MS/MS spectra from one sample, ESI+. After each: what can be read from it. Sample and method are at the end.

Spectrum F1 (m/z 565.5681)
[282.2788, 100%] (C18H36NO+) / [310.3097, 91%] (C20H40NO+) / [281.2948, 28%] (C18H37N2+) / [309.3258, 27%] (C20H41N2+) / [299.3054, 19%] (C18H39N2O+) / [327.3368, 18%] (C20H43N2O+) / [565.5705, 7%] (precursor) / [281.1517, 6%] / [283.2823, 5%] / [311.3122, 5%] / [95.0855, 3%] / [81.0701, 3%] / [99.0439, 3%] / [109.1011, 2%] / [159.1164, 1%] / [61.0765, 1%] / [71.0859, 1%]
-> [M+H]+ of C36H72N2O2; probably N-[2-(hexadecanoylamino)ethyl]octadecanamide, CCCCCCCCCCCCCCCCCC(=O)NCCNC(=O)CCCCCCCCCCCCCCC or a near isomer. Estimated probability 0.73. Observed at 7.2 min.
Possible structures for C36H72N2O2 [M+H]+ (probability): N-[2-(hexadecanoylamino)ethyl]octadecanamide, CCCCCCCCCCCCCCCCCC(=O)NCCNC(=O)CCCCCCCCCCCCCCC (73%) | none of these (27%)

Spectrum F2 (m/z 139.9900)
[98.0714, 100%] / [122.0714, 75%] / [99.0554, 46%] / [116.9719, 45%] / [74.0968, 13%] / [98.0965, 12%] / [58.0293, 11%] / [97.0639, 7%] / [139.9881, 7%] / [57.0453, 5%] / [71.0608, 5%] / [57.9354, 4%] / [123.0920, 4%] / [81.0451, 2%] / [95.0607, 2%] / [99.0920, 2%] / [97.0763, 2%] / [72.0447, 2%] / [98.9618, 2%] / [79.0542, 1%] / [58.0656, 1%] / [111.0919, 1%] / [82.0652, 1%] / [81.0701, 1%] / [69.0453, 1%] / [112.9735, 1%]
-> Formula: undetermined. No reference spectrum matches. Observed at 7.2 min.

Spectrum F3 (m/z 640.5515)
[151.1120, 100%] (C10H15O+) / [321.2421, 88%] (C20H33O3+) / [221.1540, 78%] (C14H21O2+) / [303.2314, 65%] (C20H31O2+) / [133.1013, 54%] / [127.1119, 49%] (C8H15O+) / [193.1590, 48%] (C13H21O+) / [81.0702, 40%] (C6H9+) / [165.1275, 35%] (C11H17O+) / [199.1487, 31%] (C15H19+) / [125.0964, 29%] / [155.1070, 28%] (C9H15O2+) / [119.0858, 27%] (C9H11+) / [71.0496, 27%] (C4H7O+) / [107.0856, 27%] (C8H11+) / [109.1015, 26%] (C8H13+) / [145.1013, 23%] (C11H13+) / [183.1022, 22%] (C10H15O3+) / [163.1116, 22%] (C11H15O+) / [123.1168, 20%] (C9H15+) / [217.1588, 20%] (C15H21O+) / [93.0700, 20%] (C7H9+) / [183.1379, 19%] (C11H19O2+) / [141.0913, 19%] (C8H13O2+) / [121.1013, 19%] / [99.0805, 19%] (C6H11O+) / [95.0857, 18%] (C7H11+) / [285.2221, 18%] (C20H29O+) / [123.0804, 17%] / [109.0648, 17%] (C7H9O+) / [239.1626, 16%] / [153.0911, 15%] (C9H13O2+) / [167.1067, 15%] (C10H15O2+) / [135.1171, 15%] / [147.1168, 14%] (C11H15+) / [159.1169, 14%] (C12H15+)
-> Ion formula probably C38H74NO6+. Another ion of the same compound would help confirm this. Estimated probability 0.56. Observed at 7.3 min.

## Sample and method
Source: Homo sapiens
MS platform: Q Exactive
Material: feces
Extract: ethanol-water (9:1)
Method: C18 positive ESI, Q Exactive
Clinical group: healthy
Data set: Amerindians UrbanizationGradient
Tags: feces, urine, skin, urban
Accession: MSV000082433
